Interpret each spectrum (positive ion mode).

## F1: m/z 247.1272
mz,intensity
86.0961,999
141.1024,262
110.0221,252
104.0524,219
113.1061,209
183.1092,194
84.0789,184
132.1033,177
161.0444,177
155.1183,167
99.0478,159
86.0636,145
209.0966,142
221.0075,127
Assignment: Tentative composition C10H19N2O5+. A better scan would help confirm this. tR 80 s.

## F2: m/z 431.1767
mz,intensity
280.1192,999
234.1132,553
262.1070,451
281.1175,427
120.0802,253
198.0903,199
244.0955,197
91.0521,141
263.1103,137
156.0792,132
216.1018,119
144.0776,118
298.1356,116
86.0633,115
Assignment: Tentative composition C19H28NO10+. What was isolated is the M+1 isotope of that ion. tR 86 s.

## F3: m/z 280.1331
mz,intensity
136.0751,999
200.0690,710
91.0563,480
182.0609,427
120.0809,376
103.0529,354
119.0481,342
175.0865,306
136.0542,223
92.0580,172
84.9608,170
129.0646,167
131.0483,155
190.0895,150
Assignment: Tentative composition C18H18NO2+. A better scan would help confirm this. tR 98 s.

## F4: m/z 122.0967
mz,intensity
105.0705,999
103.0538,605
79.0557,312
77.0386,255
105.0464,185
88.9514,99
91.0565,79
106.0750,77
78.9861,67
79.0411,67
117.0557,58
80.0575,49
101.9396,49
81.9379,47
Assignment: Mass differences fit NH3 to 105.0705, C2H7N to 77.0386. By mass alone: 105.0705 C8H9+, 77.0386 C6H5+. tR 79 s.

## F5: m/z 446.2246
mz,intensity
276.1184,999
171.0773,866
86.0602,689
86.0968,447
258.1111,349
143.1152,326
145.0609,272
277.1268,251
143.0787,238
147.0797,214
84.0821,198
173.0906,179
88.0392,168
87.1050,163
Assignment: Likely formula C18H31N5O8 ([M+H]+, ion C18H32N5O8+). A better scan would help confirm this. tR 93 s.
Peaks:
m/z 86.0602 C4H8NO+
m/z 86.0968 C5H12N+
m/z 88.0392 C3H6NO2+
m/z 145.0609 C5H9N2O3+
m/z 147.0797 C10H11O+
m/z 171.0773 C7H11N2O3+
m/z 258.1111 C15H16NO3+ (C3H16N4O5 lost)
m/z 276.1184 C10H18N3O6+ (C8H14N2O2 lost)

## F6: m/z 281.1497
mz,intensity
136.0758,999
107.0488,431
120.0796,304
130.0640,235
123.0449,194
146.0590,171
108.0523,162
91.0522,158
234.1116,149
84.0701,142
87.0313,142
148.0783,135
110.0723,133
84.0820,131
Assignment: Tentative composition C14H21N2O4+. tR 78 s.

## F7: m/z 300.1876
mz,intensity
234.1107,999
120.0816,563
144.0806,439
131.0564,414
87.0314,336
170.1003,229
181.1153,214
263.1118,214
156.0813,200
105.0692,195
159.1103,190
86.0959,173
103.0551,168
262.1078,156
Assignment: By mass alone: 86.0959 C5H12N+. Commonly read as 86.0959 (leucine or isoleucine immonium), though other structures fit. tR 81 s.

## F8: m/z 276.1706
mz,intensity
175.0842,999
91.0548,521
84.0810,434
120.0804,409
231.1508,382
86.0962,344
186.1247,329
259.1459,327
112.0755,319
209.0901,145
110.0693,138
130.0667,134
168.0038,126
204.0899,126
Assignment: Likely formula C15H21N3O2 ([M+H]+, ion C15H22N3O2+). tR 80 s.

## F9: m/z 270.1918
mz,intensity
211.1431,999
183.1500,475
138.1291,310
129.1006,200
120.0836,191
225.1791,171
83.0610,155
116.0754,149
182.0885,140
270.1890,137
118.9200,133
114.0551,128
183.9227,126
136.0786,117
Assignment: Tentative composition C12H24N5O2+. A better scan would help confirm this. tR 93 s.

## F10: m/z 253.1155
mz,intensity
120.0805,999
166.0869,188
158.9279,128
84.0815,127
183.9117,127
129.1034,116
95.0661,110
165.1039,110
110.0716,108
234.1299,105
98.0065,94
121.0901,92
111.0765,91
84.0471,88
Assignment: By mass alone: 84.0815 C5H10N+. tR 93 s.

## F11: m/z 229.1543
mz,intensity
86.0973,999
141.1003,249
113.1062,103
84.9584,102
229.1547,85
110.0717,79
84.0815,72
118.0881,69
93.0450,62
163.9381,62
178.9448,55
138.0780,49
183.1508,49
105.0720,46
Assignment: Likely formula C11H20N2O3 ([M+H]+, ion C11H21N2O3+). A better scan would help confirm this. tR 92 s.
Peaks:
m/z 84.0815 C5H10N+ (C6H11NO3 lost)
m/z 86.0973 C5H12N+ (C6H9NO3 lost)
m/z 93.0450 C5H5N2+ (C6H16O3 lost)
m/z 229.1547 precursor

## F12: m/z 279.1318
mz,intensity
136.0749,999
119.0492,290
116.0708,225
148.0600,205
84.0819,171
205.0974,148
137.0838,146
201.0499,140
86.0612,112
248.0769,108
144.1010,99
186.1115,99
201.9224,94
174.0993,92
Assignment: By mass alone: 116.0708 C5H10NO2+. tR 94 s.

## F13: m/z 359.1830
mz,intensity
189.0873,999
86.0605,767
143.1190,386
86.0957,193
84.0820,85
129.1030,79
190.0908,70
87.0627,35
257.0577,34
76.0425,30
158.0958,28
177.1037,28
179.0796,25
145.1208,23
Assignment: By mass alone: 129.1030 C6H13N2O+, 86.0957 C5H12N+, 86.0605 C4H8NO+. Commonly read as 86.0957 (leucine or isoleucine immonium), though other structures fit. tR 83 s.

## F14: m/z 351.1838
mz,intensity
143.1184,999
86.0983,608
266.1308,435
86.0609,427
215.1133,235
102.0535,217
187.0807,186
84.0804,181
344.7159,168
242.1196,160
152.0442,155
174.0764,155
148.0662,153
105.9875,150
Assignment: By mass alone: 143.1184 C7H15N2O+, 86.0609 C4H8NO+, 84.0804 C5H10N+. Commonly read as 84.0804 (lysine or pipecolate immonium), though other structures fit. tR 90 s.

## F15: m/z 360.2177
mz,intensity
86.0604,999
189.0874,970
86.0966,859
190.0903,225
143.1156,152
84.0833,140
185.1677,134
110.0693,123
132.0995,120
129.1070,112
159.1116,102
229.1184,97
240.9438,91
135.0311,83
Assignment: Tentative composition C21H30NO4+. Some main peaks are unassigned, so the spectrum may be mixed. tR 87 s.

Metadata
MS platform: maXis
Study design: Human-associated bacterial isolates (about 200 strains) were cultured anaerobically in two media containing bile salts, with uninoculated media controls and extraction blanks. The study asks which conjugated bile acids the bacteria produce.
Time: 72 h anaerobic incubation
Medium: fecal culture medium with bile salts
Method: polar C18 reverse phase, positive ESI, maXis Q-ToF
Extract: methanol
Strain: Propionibacterium acnes HL013PA1
Run type: medium control
Title: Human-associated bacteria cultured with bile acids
